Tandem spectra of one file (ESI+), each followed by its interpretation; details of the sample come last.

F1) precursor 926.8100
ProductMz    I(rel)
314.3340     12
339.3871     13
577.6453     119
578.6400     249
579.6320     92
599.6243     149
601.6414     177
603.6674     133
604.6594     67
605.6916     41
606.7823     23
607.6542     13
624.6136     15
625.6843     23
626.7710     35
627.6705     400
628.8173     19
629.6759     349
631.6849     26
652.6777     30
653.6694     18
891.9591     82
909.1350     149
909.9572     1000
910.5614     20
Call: Composition C59H106NO6+; not identified further. The selected precursor is its M+2 isotope peak. Eluted at 27.8 min.

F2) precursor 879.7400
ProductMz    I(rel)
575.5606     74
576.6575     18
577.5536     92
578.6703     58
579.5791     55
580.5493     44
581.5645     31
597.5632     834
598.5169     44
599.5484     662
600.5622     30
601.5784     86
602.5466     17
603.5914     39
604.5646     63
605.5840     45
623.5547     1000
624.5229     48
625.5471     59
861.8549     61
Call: Composition C55H100NaO6+; not identified further. A better scan would help confirm this. Eluted at 27.7 min.

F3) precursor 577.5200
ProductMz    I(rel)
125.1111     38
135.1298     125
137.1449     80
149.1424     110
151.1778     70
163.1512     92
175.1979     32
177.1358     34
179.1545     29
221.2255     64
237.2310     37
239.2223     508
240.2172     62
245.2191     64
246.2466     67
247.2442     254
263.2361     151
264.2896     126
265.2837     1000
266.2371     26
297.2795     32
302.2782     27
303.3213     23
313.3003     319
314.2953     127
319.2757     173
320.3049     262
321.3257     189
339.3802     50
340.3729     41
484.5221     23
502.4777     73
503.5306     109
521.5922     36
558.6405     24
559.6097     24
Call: Composition C37H69O4+; not identified further. A better scan would help confirm this. Eluted at 27.9 min.

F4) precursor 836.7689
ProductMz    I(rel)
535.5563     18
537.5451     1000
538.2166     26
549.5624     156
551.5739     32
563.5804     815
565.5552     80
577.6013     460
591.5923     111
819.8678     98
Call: Ion formula probably C52H102NO6+. A better scan would help confirm this. Eluted at 27.9 min.

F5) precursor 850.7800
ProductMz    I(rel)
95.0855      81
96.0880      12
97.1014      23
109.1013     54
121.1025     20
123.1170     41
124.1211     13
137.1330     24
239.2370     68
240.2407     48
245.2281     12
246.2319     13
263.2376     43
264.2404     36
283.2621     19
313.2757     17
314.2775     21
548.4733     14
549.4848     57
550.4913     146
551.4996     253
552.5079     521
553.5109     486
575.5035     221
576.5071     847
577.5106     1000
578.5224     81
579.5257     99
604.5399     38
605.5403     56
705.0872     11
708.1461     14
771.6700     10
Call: Ion formula probably C53H102NO6+. The selected precursor is its M+2 isotope peak. Eluted at 27.8 min.

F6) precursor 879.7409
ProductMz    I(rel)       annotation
573.5360     35
575.5672     55
577.5743     76
578.5739     25
579.5474     28
595.5308     67           C37H71O5+
597.5681     696
598.5965     38
599.5541     660
600.5244     35
601.5569     137
603.6288     19
604.5952     23
605.6282     19
623.5563     1000         C37H76NaO5+
624.5152     64
625.6138     52           C40H81O4+
861.8143     28
862.8818     17
Call: Likely formula C55H100O6 ([M+Na]+, ion C55H100NaO6+). Likely class: Glycerolipids. A better scan would help confirm this. Confidence 0.92. Eluted at 27.9 min.

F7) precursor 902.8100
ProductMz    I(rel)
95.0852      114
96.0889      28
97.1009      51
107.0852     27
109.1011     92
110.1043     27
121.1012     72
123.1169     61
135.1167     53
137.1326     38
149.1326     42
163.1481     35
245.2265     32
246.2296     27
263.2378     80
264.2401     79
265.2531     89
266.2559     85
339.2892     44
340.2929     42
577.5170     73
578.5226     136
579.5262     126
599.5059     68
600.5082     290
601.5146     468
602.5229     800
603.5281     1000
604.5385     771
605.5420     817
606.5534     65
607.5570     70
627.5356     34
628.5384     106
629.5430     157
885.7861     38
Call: Ion formula probably C57H106NO6+. The selected precursor is its M+2 isotope peak. Eluted at 27.9 min.

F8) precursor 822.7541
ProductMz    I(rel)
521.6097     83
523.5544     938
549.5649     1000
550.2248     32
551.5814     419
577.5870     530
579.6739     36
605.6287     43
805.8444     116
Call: Composition C51H100NO6+; not identified further. A better scan would help confirm this. Eluted at 27.8 min.

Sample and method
Instrument: LTQ Velos ETD
Preparation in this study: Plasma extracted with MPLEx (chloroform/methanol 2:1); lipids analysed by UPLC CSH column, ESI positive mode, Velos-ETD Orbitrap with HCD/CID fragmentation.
Sample metadata: method: LC-MS/MS lipidomics, positive mode; run type: pooled QC
Data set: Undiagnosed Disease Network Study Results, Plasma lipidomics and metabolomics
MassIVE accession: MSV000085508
